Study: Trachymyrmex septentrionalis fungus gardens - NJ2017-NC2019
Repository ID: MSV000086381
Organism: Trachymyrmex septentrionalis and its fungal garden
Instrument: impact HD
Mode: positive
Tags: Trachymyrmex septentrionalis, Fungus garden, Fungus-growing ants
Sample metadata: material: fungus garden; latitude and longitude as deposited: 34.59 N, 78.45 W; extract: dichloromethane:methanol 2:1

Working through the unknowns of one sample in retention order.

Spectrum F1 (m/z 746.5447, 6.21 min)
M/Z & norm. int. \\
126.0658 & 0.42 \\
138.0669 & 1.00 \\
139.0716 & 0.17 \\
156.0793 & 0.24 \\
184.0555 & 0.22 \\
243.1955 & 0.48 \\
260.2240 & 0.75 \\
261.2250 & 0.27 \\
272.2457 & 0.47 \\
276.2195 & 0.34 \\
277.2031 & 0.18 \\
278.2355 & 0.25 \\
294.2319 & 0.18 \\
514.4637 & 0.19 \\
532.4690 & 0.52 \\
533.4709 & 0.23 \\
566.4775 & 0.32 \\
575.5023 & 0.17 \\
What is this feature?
Small ions: 126.0658 C5H8N3O+.

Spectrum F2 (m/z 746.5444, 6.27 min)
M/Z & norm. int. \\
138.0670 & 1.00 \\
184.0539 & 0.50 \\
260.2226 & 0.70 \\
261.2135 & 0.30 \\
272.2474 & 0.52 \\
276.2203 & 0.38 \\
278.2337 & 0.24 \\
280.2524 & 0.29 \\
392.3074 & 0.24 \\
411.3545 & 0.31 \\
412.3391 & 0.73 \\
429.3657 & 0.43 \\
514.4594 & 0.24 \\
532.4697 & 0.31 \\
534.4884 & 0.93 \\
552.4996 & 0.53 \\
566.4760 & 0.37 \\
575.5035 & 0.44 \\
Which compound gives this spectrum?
No annotation.

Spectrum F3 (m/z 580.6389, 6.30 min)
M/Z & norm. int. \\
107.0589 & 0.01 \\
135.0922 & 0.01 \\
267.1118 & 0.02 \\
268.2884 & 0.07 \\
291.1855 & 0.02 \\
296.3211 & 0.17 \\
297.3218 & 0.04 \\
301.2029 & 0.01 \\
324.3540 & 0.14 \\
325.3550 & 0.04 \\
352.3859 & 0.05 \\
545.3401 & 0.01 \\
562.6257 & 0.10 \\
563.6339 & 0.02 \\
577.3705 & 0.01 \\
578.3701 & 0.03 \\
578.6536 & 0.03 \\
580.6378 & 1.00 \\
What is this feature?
Small ions: 135.0922 C8H11N2+.

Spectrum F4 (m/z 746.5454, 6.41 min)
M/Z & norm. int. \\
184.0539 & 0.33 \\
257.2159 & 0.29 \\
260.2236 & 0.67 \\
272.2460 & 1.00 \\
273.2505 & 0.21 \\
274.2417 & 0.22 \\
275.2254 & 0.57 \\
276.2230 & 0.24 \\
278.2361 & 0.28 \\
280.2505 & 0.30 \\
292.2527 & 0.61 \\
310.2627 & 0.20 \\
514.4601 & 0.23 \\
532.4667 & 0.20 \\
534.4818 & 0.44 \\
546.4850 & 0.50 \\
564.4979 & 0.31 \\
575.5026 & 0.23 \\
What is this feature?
Not annotated.

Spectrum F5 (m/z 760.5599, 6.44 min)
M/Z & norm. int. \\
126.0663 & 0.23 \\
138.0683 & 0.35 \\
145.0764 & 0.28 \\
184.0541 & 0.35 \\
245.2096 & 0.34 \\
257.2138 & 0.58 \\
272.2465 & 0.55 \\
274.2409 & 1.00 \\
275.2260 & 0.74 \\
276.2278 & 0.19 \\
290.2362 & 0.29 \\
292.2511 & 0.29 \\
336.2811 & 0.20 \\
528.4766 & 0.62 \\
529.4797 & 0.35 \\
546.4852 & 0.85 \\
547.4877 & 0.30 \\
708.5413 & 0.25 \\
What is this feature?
Small ions: 145.0764 C9H9N2+, 126.0663 C5H8N3O+.

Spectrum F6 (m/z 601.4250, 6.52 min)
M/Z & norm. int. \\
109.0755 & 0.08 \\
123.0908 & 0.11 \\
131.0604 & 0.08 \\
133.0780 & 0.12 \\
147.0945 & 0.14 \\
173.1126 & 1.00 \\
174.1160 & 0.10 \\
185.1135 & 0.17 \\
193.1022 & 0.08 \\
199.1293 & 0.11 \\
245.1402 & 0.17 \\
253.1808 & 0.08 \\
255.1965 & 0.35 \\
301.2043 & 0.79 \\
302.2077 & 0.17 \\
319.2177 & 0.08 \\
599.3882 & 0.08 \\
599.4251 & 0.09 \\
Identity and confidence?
Small ions: 131.0604 C8H7N2+, 109.0755 C6H9N2+.

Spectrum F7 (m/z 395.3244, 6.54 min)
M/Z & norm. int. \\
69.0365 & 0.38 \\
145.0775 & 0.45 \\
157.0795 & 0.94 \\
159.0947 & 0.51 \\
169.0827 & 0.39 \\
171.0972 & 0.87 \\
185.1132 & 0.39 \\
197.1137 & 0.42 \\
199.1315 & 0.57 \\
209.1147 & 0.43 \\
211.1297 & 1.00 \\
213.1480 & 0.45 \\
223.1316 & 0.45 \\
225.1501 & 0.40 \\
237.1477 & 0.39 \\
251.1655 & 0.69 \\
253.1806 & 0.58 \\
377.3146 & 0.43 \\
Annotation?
Unassigned.

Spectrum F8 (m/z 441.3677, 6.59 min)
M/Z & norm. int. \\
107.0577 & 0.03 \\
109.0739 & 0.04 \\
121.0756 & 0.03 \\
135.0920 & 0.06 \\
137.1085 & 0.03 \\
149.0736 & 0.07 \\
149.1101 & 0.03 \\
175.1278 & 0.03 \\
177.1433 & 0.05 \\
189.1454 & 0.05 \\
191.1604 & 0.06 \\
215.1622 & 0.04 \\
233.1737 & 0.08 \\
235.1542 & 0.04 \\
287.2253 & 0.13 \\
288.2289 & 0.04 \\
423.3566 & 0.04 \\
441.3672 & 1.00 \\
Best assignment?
Neutral losses: H2O to 423.3566. Small ions: 135.0920 C8H11N2+, 121.0756 C7H9N2+.
